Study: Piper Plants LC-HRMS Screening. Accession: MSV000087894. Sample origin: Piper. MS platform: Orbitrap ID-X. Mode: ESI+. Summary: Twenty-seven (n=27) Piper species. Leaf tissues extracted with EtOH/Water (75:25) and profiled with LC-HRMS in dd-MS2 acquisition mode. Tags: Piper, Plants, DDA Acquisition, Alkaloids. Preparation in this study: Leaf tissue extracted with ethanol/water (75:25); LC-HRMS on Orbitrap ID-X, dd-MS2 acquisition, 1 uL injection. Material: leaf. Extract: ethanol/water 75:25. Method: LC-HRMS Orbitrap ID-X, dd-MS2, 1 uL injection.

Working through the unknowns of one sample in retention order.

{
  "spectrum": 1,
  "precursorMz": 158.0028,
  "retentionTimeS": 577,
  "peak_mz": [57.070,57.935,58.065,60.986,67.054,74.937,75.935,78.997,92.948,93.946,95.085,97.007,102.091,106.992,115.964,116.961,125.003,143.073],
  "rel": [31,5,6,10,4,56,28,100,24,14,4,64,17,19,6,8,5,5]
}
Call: Not annotated.

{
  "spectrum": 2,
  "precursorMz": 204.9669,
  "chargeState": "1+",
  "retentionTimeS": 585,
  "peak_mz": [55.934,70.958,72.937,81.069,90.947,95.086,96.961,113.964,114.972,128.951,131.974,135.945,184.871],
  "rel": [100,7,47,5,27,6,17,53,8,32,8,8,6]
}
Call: Reads as inorganic or metal-containing ion.

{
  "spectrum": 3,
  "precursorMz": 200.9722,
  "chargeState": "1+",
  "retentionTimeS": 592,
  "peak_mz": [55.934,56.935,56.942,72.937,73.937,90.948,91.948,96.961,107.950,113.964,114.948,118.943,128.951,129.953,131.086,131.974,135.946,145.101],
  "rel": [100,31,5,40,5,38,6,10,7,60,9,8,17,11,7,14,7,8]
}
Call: Reads as inorganic or metal-containing ion.

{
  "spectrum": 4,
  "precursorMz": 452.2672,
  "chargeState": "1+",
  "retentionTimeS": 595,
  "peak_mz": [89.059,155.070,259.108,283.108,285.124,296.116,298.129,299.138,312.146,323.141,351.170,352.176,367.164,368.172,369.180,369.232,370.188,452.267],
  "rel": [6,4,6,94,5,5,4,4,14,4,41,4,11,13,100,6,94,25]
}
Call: Fragments with one fitting formula: 89.059 C4H9O2+. Candidate ion formulas, none certain: C21H42NO7S+ (score 0.26, explains 89%).

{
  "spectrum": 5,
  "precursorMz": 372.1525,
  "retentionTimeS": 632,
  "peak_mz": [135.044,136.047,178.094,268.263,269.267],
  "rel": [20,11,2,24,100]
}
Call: Composition C21H23O6+; not identified further. The selected precursor is its M+1 isotope peak.

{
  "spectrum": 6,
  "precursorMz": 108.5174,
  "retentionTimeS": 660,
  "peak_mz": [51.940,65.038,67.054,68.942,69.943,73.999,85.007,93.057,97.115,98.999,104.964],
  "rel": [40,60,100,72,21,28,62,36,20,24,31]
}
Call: No confident match or formula.

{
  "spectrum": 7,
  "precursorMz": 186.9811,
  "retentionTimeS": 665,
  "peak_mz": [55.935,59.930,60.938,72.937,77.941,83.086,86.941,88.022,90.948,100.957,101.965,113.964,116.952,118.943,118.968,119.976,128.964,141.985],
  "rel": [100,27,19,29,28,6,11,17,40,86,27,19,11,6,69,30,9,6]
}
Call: Reads as inorganic or metal-containing ion.

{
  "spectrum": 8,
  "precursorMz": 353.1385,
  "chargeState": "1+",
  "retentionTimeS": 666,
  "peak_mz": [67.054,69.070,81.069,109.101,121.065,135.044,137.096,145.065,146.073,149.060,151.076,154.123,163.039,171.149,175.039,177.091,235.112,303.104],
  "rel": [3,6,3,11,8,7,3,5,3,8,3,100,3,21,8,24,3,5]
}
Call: Best ion formula, uncertain: C21H21O5+. This ion alone may not settle the call. Much of the strong signal is not assigned to this ion.

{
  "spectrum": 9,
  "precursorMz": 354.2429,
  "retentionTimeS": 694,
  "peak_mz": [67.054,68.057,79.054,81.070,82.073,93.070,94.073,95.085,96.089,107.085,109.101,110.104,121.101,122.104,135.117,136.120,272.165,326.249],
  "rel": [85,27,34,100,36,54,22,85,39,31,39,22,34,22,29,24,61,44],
  "annotation": ["C5H7+","","C6H7+","C6H9+","","C7H9+","","C7H11+","","C8H11+","C8H13+","","C9H13+","","C10H15+","","","C22H32NO+ (loss of CO)"]
}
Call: Best ion formula, uncertain: C23H32NO2+.

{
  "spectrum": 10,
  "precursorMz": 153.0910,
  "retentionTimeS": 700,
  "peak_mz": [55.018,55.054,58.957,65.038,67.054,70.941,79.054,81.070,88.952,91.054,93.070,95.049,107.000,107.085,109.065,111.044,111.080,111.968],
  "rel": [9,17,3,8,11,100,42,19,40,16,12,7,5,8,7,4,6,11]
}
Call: Composition C9H13O2+; not identified further. Much of the strong signal is not assigned to this ion.

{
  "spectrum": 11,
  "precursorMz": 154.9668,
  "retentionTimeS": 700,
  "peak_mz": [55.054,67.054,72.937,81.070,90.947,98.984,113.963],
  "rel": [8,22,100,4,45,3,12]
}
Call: Reads as inorganic or metal-containing ion.

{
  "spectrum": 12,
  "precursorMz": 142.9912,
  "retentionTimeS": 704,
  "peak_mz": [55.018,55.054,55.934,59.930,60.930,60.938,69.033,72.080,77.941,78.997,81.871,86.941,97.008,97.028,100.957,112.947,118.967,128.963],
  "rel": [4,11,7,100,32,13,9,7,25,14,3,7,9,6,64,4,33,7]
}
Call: Reads as inorganic or metal-containing ion.

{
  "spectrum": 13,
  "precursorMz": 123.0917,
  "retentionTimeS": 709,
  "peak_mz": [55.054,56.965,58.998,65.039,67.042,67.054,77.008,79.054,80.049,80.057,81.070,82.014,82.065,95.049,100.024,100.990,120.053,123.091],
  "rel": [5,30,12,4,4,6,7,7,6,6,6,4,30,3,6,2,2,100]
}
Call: Fragments with one fitting formula: 82.065 C5H8N+, 81.070 C6H9+, 80.049 C5H6N+, 79.054 C6H7+, 67.054 C5H7+, 65.039 C5H5+, 55.054 C4H7+.

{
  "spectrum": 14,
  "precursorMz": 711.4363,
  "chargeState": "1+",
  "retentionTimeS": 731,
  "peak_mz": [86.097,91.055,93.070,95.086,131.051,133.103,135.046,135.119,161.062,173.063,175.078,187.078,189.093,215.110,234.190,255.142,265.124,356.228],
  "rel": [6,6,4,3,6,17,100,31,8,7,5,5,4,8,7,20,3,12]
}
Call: Best ion formula, uncertain: C44H59N2O6+. This ion alone may not settle the call. Much of the strong signal is not assigned to this ion.

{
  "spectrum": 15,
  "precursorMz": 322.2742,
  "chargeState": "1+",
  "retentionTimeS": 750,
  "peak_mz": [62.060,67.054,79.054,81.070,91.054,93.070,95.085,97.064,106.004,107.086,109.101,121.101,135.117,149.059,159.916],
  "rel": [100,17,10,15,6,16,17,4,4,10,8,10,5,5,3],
  "annotation": ["C2H8NO+","C5H7+","C6H7+","C6H9+","C7H7+","C7H9+","C7H11+","","","C8H11+","C8H13+","C9H13+","C10H15+","C9H9O2+",""]
}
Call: Tentatively the lipid NAE 18:3 (C20H35NO2, [M+H]+).
